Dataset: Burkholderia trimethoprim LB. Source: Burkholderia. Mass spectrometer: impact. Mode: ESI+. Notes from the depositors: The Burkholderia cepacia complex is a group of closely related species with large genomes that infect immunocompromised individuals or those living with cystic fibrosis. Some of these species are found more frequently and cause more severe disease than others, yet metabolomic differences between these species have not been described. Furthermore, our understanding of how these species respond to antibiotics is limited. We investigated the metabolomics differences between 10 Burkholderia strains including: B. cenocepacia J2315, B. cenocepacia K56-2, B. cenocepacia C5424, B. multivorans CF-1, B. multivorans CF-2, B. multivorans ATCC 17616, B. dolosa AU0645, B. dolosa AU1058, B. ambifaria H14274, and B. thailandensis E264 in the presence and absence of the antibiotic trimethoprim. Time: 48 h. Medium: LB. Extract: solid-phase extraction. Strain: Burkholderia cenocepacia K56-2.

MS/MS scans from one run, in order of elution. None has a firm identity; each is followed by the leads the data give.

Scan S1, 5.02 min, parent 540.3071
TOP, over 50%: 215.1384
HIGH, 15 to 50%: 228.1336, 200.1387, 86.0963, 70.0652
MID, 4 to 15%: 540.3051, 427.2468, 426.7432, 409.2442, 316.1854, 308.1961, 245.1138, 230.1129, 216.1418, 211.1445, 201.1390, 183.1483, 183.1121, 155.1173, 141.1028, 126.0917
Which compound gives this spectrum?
Small ions: 141.1028 C7H13N2O+, 86.0963 C5H12N+, 70.0652 C4H8N+. No formula scored well. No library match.

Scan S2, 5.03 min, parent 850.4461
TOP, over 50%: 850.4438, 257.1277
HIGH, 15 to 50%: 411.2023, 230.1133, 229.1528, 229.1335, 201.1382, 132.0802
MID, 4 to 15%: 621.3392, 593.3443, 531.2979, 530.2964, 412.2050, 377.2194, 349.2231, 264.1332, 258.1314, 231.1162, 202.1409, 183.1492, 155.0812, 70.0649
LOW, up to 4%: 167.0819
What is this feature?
Small ions: 132.0802 C9H10N+, 70.0649 C4H8N+. No formula scored well. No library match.

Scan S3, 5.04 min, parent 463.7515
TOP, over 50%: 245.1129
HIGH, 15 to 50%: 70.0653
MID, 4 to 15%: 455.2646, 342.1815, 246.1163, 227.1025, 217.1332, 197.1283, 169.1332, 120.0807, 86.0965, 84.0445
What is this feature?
Small ions: 120.0807 C8H10N+, 84.0445 C4H6NO+, 70.0653 C4H8N+. No formula scored well. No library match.
